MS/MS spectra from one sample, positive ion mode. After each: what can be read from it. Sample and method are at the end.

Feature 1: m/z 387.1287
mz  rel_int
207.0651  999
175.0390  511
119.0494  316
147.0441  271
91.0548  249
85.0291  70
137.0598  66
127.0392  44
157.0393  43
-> Precursor loses C6H12O6 to 207.0651. [M+H]+ of C17H22O10; probably Sinapoylhexoside, COc1cc(C=CC(=O)OC2OC(CO)C(O)C(O)C2O)cc(OC)c1O or a near isomer. Likely class: Cinnamic acids and derivatives. CE 27.5.
Structure candidates for C17H22O10 [M+H]+, most likely first: COc1cc(C=CC(=O)OCC2OC(O)C(O)C(O)C2O)cc(OC)c1O 11%; Sinapoylhexoside, COc1cc(C=CC(=O)OC2OC(CO)C(O)C(O)C2O)cc(OC)c1O 10%; none of these 79%

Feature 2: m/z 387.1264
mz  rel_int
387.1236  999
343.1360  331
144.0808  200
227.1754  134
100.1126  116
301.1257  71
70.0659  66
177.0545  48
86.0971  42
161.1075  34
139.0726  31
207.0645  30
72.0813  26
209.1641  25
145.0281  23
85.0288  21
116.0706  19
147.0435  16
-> Precursor loses CO2 to 343.1360, C3H2O3 to 301.1257. Low-mass fragments fit 161.1075 C10H13N2+, 144.0808 C10H10N+, 100.1126 C6H14N+, 85.0288 C4H5O2+, 72.0813 C4H10N+. CE 27.5.

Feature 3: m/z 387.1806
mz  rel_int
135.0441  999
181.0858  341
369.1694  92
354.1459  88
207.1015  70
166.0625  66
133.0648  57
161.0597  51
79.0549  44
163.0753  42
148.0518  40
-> Tentatively Burseran, COc1cc(CC2COCC2Cc2ccc3c(c2)OCO3)cc(OC)c1OC or a related isomer (C22H26O6, [M+H]+). CE 27.5.
Structure candidates, most likely first: Burseran, COc1cc(CC2COCC2Cc2ccc3c(c2)OCO3)cc(OC)c1OC as [M+H]+ 21%; dihydroclusin, COc1cc(CC(CO)C(CO)Cc2ccc3c(c2)OCO3)cc(OC)c1OC as [M+H-H2O]+ 18%; none of these 61%

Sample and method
Species named by the depositors: Rostellularia procumbens
Instrument: Q Exactive
Title: Reference metabolome of Rostellularia procumbens, several tissues, redundant spectra removed
